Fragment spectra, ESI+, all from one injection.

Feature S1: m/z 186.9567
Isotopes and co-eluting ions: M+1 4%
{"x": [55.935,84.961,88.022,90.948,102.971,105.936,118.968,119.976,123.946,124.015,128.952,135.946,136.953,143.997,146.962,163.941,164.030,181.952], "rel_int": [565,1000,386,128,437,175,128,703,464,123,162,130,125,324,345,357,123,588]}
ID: Reads as inorganic or metal-containing ion. (p = 0.80). RT = 8.3 min Energy setting: 30.

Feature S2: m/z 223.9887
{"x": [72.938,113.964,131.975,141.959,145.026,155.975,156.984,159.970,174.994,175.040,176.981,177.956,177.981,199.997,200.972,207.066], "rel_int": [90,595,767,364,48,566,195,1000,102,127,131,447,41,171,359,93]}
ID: Reads as inorganic or metal-containing ion. (p = 0.80). RT = 8.4 min Energy setting: 30.

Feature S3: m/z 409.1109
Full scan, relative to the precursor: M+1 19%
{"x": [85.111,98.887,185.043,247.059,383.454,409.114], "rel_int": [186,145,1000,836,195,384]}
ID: Not annotated. RT = 8.4 min Energy setting: 30.

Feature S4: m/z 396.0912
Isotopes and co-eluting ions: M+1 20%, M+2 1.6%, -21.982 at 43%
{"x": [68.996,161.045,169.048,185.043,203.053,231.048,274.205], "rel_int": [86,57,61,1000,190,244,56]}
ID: Unassigned. RT = 8.4 min Energy setting: 30.

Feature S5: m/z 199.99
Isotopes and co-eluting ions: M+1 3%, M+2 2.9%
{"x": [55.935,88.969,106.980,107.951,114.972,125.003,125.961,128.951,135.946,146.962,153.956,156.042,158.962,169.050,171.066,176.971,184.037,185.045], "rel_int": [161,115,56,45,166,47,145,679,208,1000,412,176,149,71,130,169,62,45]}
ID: Reads as inorganic or metal-containing ion. (p = 0.80). RT = 8.4 min Energy setting: 30.

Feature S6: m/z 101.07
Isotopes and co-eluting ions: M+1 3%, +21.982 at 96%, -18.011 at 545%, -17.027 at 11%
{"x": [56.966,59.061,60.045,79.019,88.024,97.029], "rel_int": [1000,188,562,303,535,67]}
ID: Fragments with one fitting formula: 60.045 C2H6NO+, 59.061 C2H7N2+. RT = 8.4 min Energy setting: 30.

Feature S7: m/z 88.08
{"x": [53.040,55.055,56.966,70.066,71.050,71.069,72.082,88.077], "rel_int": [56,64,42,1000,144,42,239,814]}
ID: No annotation. The spectrum may be mixed. RT = 8.4 min Energy setting: 30.

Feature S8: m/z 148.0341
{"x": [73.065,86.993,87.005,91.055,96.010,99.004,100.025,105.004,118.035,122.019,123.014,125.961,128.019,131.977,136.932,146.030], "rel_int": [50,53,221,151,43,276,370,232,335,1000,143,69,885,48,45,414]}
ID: No annotation. RT = 8.4 min Energy setting: 30.

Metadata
Species: Zea mays
Instrument: Thermo Q Exactive Orbitrap
Study design: Maize plants were grown under different temperature regimes (normal, hot day, hot day and hot night). Developing kernels were sampled at several days after pollination.
Treatment: control temperature (normal day / normal night)
Time: 16 days after pollination
Method: positive mode
Material: Maize kernel
Sample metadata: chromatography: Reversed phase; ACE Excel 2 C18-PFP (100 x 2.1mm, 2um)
Study: 2014 Biotron Experiment Metabolites
